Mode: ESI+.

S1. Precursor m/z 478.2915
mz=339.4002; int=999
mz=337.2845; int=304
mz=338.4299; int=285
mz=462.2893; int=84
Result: The ion is C23H45NO7P+. This scan alone may not settle the call. Some main peaks are unassigned, so the spectrum may be mixed. It comes off at 78.2 min. Energy setting: 35.

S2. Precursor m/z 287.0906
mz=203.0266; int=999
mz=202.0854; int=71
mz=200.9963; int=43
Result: The ion is C16H15O5+. This scan alone may not settle the call. Some main peaks are unassigned, so the spectrum may be mixed. It comes off at 78.3 min. Energy setting: 35.

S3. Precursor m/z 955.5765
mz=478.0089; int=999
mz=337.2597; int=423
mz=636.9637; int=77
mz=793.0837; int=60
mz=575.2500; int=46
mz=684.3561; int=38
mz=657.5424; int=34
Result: Best ion formula, uncertain: C46H89N2O14P2+. This ion alone may not settle the call. It comes off at 78.3 min. Energy setting: 35.

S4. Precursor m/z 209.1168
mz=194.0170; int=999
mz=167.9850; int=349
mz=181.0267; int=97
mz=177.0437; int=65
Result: The ion is C12H17O3+. This scan alone may not settle the call. Some main peaks are unassigned, so the spectrum may be mixed. It comes off at 78.3 min. Energy setting: 35.

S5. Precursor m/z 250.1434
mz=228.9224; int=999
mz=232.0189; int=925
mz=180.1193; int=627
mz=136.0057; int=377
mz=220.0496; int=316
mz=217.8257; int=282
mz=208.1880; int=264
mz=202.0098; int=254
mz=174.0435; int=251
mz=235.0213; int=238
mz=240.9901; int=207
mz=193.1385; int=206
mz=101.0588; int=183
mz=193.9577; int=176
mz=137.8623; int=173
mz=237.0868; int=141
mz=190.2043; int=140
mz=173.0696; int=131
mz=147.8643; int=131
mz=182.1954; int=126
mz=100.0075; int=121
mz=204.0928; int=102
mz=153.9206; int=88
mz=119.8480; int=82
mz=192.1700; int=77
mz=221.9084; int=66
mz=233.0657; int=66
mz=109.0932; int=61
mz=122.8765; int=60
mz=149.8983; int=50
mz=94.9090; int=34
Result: Best ion formula, uncertain: C14H20NO3+. This scan alone may not settle the call. Some main peaks are unassigned, so the spectrum may be mixed. It comes off at 78.4 min. Energy setting: 35.

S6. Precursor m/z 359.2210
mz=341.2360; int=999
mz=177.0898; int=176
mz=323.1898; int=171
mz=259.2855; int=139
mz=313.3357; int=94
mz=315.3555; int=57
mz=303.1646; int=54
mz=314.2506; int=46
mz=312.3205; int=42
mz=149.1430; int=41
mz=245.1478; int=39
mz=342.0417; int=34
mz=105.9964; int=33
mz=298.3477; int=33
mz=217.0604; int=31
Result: The ion is C22H31O4+. This scan alone may not settle the call. Some main peaks are unassigned, so the spectrum may be mixed. It comes off at 78.5 min. Energy setting: 35.

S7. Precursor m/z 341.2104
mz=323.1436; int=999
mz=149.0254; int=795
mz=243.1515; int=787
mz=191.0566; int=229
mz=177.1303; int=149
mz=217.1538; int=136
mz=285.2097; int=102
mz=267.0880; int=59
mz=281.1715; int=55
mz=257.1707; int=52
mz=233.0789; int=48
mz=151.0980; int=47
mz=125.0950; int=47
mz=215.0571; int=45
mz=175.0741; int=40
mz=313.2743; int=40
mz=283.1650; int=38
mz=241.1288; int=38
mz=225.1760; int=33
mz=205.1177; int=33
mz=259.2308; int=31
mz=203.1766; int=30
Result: The ion is C22H29O3+. This scan alone may not settle the call. Some main peaks are unassigned, so the spectrum may be mixed. It comes off at 78.6 min. Energy setting: 35.

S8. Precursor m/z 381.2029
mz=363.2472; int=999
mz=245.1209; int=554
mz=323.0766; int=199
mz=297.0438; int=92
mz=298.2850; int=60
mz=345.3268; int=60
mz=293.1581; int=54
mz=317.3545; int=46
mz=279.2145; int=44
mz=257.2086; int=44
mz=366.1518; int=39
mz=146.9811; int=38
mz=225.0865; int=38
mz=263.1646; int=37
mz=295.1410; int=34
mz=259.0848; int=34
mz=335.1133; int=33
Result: The ion is C22H30NaO4+. This ion alone may not settle the call. Some main peaks are unassigned, so the spectrum may be mixed. It comes off at 78.6 min. Energy setting: 35.

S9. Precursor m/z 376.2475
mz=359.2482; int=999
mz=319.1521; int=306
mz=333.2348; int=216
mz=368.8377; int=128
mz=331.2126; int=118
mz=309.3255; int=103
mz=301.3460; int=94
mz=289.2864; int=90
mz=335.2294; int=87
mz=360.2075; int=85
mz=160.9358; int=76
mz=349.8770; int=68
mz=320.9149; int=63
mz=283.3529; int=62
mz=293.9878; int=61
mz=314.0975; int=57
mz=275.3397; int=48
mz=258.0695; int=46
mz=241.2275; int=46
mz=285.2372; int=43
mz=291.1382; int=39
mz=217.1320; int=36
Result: Best ion formula, uncertain: C22H34NO4+. It comes off at 78.6 min. Energy setting: 35.

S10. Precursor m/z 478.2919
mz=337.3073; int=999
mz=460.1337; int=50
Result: The ion is C23H45NO7P+. This scan alone may not settle the call. It comes off at 78.6 min. Energy setting: 35.

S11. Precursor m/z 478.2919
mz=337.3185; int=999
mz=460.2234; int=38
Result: The ion is C23H45NO7P+. This scan alone may not settle the call. It comes off at 78.7 min. Energy setting: 35.

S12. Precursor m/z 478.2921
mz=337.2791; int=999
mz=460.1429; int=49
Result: The ion is C23H45NO7P+. This scan alone may not settle the call. It comes off at 78.7 min. Energy setting: 35.

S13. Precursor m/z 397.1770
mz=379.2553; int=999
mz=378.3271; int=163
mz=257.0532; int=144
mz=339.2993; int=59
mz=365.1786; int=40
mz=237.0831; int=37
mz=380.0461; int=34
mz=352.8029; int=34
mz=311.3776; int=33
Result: Best ion formula, uncertain: C22H30KO4+. This ion alone may not settle the call. Some main peaks are unassigned, so the spectrum may be mixed. It comes off at 78.8 min. Energy setting: 35.

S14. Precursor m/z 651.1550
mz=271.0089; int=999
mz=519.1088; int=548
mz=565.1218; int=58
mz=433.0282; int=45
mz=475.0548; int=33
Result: The ion is C29H31O17+. This scan alone may not settle the call. Estimated probability 0.98. It comes off at 78.9 min. Energy setting: 35.
Annotated peaks: 271.0089 = C10H7O9+

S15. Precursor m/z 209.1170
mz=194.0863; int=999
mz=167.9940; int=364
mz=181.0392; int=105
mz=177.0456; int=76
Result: Best ion formula, uncertain: C12H17O3+. Some main peaks are unassigned, so the spectrum may be mixed. It comes off at 78.9 min. Energy setting: 35.

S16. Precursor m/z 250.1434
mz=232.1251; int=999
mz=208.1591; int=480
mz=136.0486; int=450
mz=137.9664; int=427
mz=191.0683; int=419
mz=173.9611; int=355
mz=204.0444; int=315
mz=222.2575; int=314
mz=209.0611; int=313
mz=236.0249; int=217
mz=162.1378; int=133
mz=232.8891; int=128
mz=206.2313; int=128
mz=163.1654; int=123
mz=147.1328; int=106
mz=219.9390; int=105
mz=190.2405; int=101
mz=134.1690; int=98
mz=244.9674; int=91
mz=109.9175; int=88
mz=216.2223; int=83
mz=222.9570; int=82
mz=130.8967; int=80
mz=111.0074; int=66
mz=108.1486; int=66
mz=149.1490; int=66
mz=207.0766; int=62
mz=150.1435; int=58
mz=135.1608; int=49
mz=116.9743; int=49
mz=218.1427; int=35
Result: Best ion formula, uncertain: C14H20NO3+. This ion alone may not settle the call. Some main peaks are unassigned, so the spectrum may be mixed. It comes off at 79.0 min. Energy setting: 35.

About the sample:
Listed for the study as a whole: Petroselinum crispum, blank sample
MS platform: LTQ-FT (Thermo Fisher Scientific)
Sample: tissue: shoot; cultivar: Paramount; treatment: greenhouse grown, 34S labeled; organism: Petroselinum crispum
Title: LC-MS analysis of parsley
